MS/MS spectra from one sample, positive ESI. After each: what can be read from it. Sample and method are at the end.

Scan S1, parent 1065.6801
picco 60.081 int. 3
picco 86.096 int. 15 "C5H12N+"
picco 104.107 int. 62 "C5H14NO+"
picco 105.110 int. 3
picco 125.000 int. 5
picco 146.982 int. 4 "C2H5NaO4P+"
picco 184.073 int. 100
picco 185.077 int. 6
picco 313.272 int. 1
picco 459.246 int. 2
picco 478.328 int. 1
picco 496.340 int. 8
picco 497.346 int. 2
picco 518.320 int. 1
picco 552.341 int. 1
picco 570.354 int. 6
picco 571.355 int. 2
ID: Likely the lipid LPC 18:1 (C26H52NO7P, [2M+Na]+). This ion alone may not settle the call. Estimated probability 0.86. It comes off at 5.1 min.

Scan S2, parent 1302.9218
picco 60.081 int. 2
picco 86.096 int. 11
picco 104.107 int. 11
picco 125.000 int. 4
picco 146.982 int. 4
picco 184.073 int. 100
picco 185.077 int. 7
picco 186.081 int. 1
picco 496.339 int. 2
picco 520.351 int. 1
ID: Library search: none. Formula: undetermined. Fragments with one fitting formula: 104.107 C5H14NO+, 86.096 C5H12N+. It comes off at 5.1 min.

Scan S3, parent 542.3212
picco 60.081 int. 5 "C3H10N+"
picco 71.073 int. 1
picco 81.070 int. 1
picco 86.096 int. 22 "C5H12N+"
picco 95.085 int. 1
picco 104.107 int. 100 "C5H14NO+"
picco 105.110 int. 2
picco 125.000 int. 6 "C2H6O4P+"
picco 146.982 int. 7
picco 184.073 int. 76 "C5H15NO4P+"
picco 337.273 int. 1
picco 483.248 int. 10 "C25H40O7P+ (C3H9N lost)"
picco 484.251 int. 3
picco 526.329 int. 3
picco 542.322 int. 3 "C28H49NO7P+ precursor"
ID: Likely the lipid LPC 20:5 (C28H48NO7P, [M+H]+). Estimated probability 0.80. It comes off at 5.1 min.

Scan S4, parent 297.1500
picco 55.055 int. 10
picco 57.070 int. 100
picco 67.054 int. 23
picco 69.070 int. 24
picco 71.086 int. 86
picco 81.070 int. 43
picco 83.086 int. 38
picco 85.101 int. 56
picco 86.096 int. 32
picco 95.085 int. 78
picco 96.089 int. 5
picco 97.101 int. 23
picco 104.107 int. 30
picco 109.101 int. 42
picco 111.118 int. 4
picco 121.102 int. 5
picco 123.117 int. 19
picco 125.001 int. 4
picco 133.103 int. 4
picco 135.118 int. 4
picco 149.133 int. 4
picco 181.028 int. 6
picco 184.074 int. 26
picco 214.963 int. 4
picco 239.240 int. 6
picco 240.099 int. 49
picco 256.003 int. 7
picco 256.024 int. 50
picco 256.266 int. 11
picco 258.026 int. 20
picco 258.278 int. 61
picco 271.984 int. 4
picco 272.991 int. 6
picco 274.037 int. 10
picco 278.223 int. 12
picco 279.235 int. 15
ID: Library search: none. Formula: undetermined. Fragments with one fitting formula: 123.117 C9H15+, 121.102 C9H13+, 109.101 C8H13+, 97.101 C7H13+, 95.085 C7H11+, 86.096 C5H12N+, 85.101 C6H13+, 83.086 C6H11+, 81.070 C6H9+, 71.086 C5H11+, 69.070 C5H9+, 67.054 C5H7+, 57.070 C4H9+, 55.055 C4H7+. It comes off at 5.1 min.

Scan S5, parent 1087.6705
picco 60.081 int. 4 "C3H10N+"
picco 86.096 int. 18 "C5H12N+"
picco 104.107 int. 100 "C5H14NO+"
picco 105.110 int. 6
picco 125.000 int. 5 "C2H6O4P+"
picco 146.982 int. 2
picco 184.073 int. 93 "C5H15NO4P+"
picco 185.077 int. 5
picco 483.249 int. 1
picco 484.251 int. 1
picco 502.327 int. 2
picco 520.340 int. 8
picco 521.343 int. 3
picco 526.329 int. 2
picco 544.340 int. 12
picco 545.343 int. 4
picco 568.339 int. 6
picco 569.342 int. 2
ID: Ion formula probably C56H101N2O14P2+. Estimated probability 0.59. It comes off at 5.0 min.

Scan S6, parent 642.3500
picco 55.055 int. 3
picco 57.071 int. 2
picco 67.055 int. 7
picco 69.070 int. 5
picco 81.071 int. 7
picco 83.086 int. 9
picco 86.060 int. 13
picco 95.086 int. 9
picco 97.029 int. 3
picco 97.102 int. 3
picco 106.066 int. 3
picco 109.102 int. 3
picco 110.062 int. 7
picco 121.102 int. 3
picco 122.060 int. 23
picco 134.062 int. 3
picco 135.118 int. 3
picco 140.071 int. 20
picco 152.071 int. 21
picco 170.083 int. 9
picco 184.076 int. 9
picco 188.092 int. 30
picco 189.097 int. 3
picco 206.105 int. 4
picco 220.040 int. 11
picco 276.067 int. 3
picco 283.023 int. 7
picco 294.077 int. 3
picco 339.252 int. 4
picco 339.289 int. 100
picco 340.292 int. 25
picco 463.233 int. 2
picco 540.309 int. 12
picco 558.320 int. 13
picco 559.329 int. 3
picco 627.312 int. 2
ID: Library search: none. Formula: undetermined. Fragments with one fitting formula: 95.086 C7H11+, 86.060 C4H8NO+, 83.086 C6H11+, 81.071 C6H9+, 67.055 C5H7+. It comes off at 5.1 min.

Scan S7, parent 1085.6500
picco 60.082 int. 3
picco 86.096 int. 21 "C5H12N+"
picco 95.086 int. 1
picco 104.107 int. 100 "C5H14NO+"
picco 105.112 int. 4
picco 125.002 int. 1
picco 146.984 int. 18
picco 184.073 int. 40
picco 313.278 int. 3
picco 459.255 int. 2
picco 483.248 int. 9
picco 484.262 int. 4
picco 507.250 int. 6
picco 508.260 int. 1
picco 518.332 int. 3
picco 519.331 int. 1
picco 520.352 int. 3
picco 542.323 int. 8
picco 543.332 int. 1
picco 544.341 int. 5
picco 566.326 int. 5
picco 567.332 int. 3
picco 568.349 int. 3
ID: Ion formula probably C54H100N2NaO14P2+. Estimated probability 0.64. It comes off at 5.1 min.

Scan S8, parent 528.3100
picco 55.055 int. 7 "C4H7+"
picco 57.034 int. 3
picco 62.060 int. 36 "C2H8NO+"
picco 67.055 int. 24 "C5H7+"
picco 69.071 int. 8 "C5H9+"
picco 72.081 int. 4
picco 79.054 int. 17 "C6H7+"
picco 81.070 int. 24 "C6H9+"
picco 86.096 int. 19 "C5H12N+"
picco 91.054 int. 21 "C7H7+"
picco 93.070 int. 23 "C7H9+"
picco 95.085 int. 19 "C7H11+"
picco 98.985 int. 6 "H4O4P+"
picco 104.107 int. 100 "C5H14NO+"
picco 105.070 int. 14 "C8H9+"
picco 107.085 int. 13 "C8H11+"
picco 109.102 int. 8
picco 117.071 int. 8
picco 119.086 int. 17 "C9H11+"
picco 121.101 int. 11 "C9H13+"
picco 131.086 int. 12 "C10H11+"
picco 133.101 int. 13 "C10H13+"
picco 145.103 int. 7
picco 146.982 int. 13
picco 147.118 int. 7
picco 159.117 int. 6 "C12H15+"
picco 184.076 int. 20 "C12H10NO+"
picco 216.065 int. 4
picco 356.301 int. 8
picco 387.243 int. 4
picco 387.289 int. 79 "C25H39O3+"
picco 388.291 int. 22
picco 389.308 int. 7
picco 469.277 int. 10
picco 471.247 int. 23 "C24H40O7P+ (C3H7N lost)"
picco 490.395 int. 4
ID: Ion formula probably C27H47NO7P+. Estimated probability 0.65. It comes off at 5.1 min.

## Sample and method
Source: Homo sapiens
Acquired on: Q Exactive
Preparation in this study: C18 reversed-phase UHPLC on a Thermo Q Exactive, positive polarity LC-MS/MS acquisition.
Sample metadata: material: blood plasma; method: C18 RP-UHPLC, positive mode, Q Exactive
Project: ONR HumanStudy
Accession: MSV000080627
